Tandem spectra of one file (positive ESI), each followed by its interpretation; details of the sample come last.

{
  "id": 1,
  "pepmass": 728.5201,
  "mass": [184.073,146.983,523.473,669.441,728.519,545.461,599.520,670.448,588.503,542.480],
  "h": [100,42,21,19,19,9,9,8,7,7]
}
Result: Main product ions: 184.073 C5H15NO4P+, 146.983 C4H4O4P+. Best ion formula, uncertain: C40H75NO8P+. Likely class: Glycerophospholipids. RT = 13.2 min

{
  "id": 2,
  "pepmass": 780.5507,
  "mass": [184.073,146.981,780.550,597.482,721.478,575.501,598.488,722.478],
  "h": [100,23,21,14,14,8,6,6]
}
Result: Neutral losses: C3H9N to 721.478. Best ion formula, uncertain: C42H80NNaO8P+. Likely class: Glycerophospholipids. RT = 13.4 min

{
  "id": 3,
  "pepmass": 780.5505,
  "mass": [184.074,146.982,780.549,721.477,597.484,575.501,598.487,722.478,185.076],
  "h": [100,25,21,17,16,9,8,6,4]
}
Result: Neutral losses: C3H9N to 721.477. Peaks explained: 721.477 C39H71NaO8P+, 146.982 C2H5NaO4P+. Best ion formula, uncertain: C42H80NNaO8P+. Likely class: Glycerophospholipids. RT = 13.4 min

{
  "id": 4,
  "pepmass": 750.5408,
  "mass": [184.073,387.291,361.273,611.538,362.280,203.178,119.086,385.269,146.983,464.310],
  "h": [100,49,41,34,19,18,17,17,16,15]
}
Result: Best ion formula, uncertain: C43H77NO7P+. A better scan would help confirm this. RT = 13.5 min

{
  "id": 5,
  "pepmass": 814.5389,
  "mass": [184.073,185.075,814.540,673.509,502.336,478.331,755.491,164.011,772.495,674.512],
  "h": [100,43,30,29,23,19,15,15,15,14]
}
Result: The ion is C45H78NNaO8P+. Likely class: Glycerophospholipids. A better scan would help confirm this. RT = 13.5 min

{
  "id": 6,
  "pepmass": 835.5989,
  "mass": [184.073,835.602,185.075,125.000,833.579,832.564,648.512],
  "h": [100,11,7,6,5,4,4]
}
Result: Probably PC 40:6, C48H84NO8P, as [M+H]+. What was isolated is the M+1 isotope of that ion. RT = 13.6 min

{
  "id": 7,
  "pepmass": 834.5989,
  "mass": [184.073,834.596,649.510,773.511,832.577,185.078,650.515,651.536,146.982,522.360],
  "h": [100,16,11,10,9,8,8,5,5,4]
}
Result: C48H85NO8P+; most likely C48H84NO8P as [M+H]+. No structure assigned. Likely class: Glycerophospholipids. RT = 13.7 min

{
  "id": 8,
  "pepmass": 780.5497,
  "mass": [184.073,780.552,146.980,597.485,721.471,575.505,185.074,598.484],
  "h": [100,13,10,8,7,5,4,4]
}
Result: Best ion formula, uncertain: C42H80NNaO8P+. Likely class: Glycerophospholipids. RT = 13.7 min

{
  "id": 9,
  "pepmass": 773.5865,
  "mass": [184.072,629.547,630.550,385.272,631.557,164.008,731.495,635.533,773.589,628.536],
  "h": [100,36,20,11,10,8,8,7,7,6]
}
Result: Best ion formula, uncertain: C43H83NO8P+. RT = 13.8 min

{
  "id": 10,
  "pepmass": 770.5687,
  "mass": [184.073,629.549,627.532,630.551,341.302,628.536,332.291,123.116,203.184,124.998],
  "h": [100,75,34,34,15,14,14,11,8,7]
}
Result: Neutral losses: C2H8NO4P to 629.549. The ion is C43H81NO8P+. Likely class: Glycerophospholipids. A better scan would help confirm this. RT = 13.9 min

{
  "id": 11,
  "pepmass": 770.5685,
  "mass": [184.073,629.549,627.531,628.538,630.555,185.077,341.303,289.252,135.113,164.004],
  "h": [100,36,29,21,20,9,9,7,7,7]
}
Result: Neutral losses: C2H8NO4P to 629.549. The ion is C43H81NO8P+. Likely class: Glycerophospholipids. A better scan would help confirm this. RT = 13.9 min

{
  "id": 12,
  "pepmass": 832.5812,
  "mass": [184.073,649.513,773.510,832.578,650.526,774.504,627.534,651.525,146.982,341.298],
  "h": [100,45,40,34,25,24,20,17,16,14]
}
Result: Neutral losses: C3H9N to 773.510. Best ion formula, uncertain: C46H84NNaO8P+. Likely class: Glycerophospholipids. RT = 13.9 min

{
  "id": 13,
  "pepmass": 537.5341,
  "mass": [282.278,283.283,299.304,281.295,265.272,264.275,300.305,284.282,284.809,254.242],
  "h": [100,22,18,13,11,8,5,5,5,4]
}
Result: Best ion formula, uncertain: C34H69N2O2+. A better scan would help confirm this. RT = 14.0 min.
Candidates for C34H68N2O2 [M+H]+, with the chance of each: N-[2-(hexadecanoylamino)ethyl]hexadecanamide, CCCCCCCCCCCCCCCC(=O)NCCNC(=O)CCCCCCCCCCCCCCC 11%; not listed 89%

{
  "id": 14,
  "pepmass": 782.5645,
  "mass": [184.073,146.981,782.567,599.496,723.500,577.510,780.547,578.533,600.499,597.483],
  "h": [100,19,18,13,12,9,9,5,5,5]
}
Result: Best ion formula, uncertain: C42H82NNaO8P+. RT = 14.0 min

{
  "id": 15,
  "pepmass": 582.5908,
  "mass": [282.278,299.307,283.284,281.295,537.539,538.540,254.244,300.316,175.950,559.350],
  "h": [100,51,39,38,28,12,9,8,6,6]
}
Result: Assigned ions: 282.278 C18H36NO+, 281.295 C18H37N2+. Best ion formula, uncertain: C36H76N3O2+. RT = 14.1 min.
Candidates for C36H72N2O2 [M+NH4]+, with the chance of each: N-[2-(hexadecanoylamino)ethyl]octadecanamide, CCCCCCCCCCCCCCCCCC(=O)NCCNC(=O)CCCCCCCCCCCCCCC 48%; not listed 52%

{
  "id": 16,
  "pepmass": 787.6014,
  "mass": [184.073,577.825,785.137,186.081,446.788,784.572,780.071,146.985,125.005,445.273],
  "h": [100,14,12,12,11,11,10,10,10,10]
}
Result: Best ion formula, uncertain: C44H85NO8P+. What was isolated is the M+1 isotope of that ion. RT = 14.4 min

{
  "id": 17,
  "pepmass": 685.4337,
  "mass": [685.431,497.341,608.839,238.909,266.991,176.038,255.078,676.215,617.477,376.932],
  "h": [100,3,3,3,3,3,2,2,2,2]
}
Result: The ion is C42H63NaO4P+. This ion alone may not settle the call. RT = 14.8 min

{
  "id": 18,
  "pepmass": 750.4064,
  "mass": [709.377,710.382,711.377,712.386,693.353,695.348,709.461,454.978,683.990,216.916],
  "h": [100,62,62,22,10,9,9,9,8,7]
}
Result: Ranked ion formulas (unconfirmed): C39H60NO13+ (score 0.10, explains 57%). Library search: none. RT = 15.5 min

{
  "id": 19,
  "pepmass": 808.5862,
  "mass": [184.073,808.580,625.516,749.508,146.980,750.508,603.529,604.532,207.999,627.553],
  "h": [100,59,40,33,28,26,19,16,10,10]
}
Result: Neutral losses: C3H9N to 749.508. Best ion formula, uncertain: C44H84NNaO8P+. Likely class: Glycerophospholipids. A better scan would help confirm this. RT = 16.2 min

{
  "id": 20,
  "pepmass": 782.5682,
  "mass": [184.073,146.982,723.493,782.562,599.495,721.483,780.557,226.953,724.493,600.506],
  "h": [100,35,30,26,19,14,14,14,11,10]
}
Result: Neutral losses: C3H9N to 723.493. Probably PC 36:4, C44H80NO8P, as [M+H]+. RT = 16.2 min

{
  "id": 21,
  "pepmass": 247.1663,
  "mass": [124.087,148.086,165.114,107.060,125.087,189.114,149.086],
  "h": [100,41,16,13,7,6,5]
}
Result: Best ion formula, uncertain: C12H19N6+. RT = 16.3 min

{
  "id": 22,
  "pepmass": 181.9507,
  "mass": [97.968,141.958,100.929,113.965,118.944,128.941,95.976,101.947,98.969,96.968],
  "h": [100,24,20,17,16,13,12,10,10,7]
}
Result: Likely inorganic or metal-containing ion. RT = 16.7 min

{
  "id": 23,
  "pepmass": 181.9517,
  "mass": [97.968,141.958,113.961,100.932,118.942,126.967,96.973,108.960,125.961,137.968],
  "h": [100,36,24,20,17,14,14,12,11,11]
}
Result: Likely inorganic or metal-containing ion. RT = 16.9 min

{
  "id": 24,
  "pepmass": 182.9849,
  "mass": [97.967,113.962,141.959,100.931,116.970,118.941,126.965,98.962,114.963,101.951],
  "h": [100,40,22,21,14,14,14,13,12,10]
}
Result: Likely inorganic or metal-containing ion. RT = 16.9 min

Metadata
Source: Mus musculus
Acquired on: maXis
Preparation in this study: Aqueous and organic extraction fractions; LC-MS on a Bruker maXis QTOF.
This injection: extract: aqueous
Study: Mouse dataset
Accession: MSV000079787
